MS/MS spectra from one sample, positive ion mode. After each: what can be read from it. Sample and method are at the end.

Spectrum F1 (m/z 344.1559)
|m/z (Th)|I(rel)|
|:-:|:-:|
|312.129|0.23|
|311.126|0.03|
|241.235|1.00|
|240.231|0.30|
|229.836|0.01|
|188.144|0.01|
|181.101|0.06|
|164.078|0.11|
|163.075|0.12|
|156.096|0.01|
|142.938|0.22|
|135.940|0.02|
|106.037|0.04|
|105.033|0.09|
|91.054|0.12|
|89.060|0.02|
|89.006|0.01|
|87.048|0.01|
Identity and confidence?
Precursor loses CH4O to 312.129. By mass alone: 91.054 C7H7+. tR 1139 s.

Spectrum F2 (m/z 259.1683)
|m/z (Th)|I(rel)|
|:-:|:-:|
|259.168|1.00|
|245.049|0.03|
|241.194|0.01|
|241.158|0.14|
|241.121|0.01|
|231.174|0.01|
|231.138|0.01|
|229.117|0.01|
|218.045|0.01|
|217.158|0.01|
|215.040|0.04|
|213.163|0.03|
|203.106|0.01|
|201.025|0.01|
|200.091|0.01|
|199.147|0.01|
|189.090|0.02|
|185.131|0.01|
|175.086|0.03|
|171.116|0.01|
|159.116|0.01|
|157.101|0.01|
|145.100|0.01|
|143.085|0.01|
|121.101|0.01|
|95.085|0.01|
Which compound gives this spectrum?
Ion formula probably C17H23O2+. tR 1133 s.
Peaks: m/z 95.085 C7H11+; m/z 121.101 C9H13+; m/z 145.100 C11H13+; m/z 157.101 C12H13+; m/z 159.116 C12H15+; m/z 171.116 C13H15+; m/z 185.131 C14H17+; m/z 189.090 C12H13O2+; m/z 199.147 C15H19+; m/z 203.106 C13H15O2+; m/z 213.163 C16H21+; m/z 231.138 C15H19O2+; m/z 231.174 C16H23O+; m/z 241.158 C17H21O+; m/z 259.168 C17H23O2+ precursor

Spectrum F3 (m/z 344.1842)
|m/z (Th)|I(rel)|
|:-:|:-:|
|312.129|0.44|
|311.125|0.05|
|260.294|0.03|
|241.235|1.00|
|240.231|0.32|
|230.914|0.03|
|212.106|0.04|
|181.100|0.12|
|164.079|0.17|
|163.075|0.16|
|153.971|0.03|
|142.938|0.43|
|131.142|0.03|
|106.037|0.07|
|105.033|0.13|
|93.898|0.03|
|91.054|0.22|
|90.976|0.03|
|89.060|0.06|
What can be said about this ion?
By mass alone: 91.054 C7H7+, 89.060 C4H9O2+. Often a marker: 91.054 (benzyl or tropylium); isomers are possible. tR 1141 s.

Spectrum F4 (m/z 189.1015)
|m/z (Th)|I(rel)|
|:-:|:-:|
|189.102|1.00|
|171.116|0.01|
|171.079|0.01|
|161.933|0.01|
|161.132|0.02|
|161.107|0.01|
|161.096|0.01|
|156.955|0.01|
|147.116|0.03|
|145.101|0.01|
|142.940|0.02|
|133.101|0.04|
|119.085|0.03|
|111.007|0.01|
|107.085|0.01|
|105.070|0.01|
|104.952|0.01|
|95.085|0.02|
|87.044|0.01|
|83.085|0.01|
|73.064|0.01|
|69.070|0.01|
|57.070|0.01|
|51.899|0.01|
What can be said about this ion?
Ion formula probably C11H13N2O+. A better scan would help confirm this. tR 1140 s.

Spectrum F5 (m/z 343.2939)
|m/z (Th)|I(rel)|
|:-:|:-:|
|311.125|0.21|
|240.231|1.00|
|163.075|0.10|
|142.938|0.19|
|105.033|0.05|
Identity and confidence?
Ion formula probably C19H39N2O3+. Likely class: Carboxylic acids and derivatives. tR 1138 s.
Peaks: m/z 105.033 C7H5O+; m/z 163.075 C10H11O2+; m/z 240.231 C15H30NO+

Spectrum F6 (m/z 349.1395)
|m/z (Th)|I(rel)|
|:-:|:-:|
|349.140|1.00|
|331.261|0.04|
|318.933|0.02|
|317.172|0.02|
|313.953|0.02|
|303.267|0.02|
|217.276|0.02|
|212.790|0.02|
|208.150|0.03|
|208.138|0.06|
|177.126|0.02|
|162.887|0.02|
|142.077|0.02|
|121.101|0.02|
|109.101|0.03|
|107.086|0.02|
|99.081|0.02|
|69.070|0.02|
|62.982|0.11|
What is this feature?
By mass alone: 121.101 C9H13+, 109.101 C8H13+, 107.086 C8H11+, 99.081 C6H11O+, 69.070 C5H9+. tR 1139 s.

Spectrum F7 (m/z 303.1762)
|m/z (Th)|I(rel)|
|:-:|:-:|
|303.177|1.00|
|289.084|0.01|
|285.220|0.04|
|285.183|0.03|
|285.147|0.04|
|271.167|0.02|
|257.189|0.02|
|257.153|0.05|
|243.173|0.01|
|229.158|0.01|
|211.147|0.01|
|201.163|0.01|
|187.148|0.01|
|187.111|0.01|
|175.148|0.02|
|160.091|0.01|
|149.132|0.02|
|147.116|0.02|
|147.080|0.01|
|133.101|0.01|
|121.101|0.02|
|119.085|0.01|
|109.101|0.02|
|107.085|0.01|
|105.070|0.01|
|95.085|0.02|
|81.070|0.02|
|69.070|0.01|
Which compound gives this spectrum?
By mass alone: 149.132 C11H17+, 147.116 C11H15+, 133.101 C10H13+, 121.101 C9H13+, 119.085 C9H11+, 109.101 C8H13+, 107.085 C8H11+, 105.070 C8H9+, 95.085 C7H11+, 81.070 C6H9+, 69.070 C5H9+. tR 1142 s.

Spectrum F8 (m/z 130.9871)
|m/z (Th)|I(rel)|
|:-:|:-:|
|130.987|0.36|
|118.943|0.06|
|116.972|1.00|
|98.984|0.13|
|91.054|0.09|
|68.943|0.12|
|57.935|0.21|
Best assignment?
Likely inorganic or metal-containing ion. tR 1142 s.

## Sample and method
MS platform: Q Exactive HF
Material: river surface water
Method: LC-HRMS Q Exactive HF, positive mode
Setting: river, Luxembourg monitoring
Extract: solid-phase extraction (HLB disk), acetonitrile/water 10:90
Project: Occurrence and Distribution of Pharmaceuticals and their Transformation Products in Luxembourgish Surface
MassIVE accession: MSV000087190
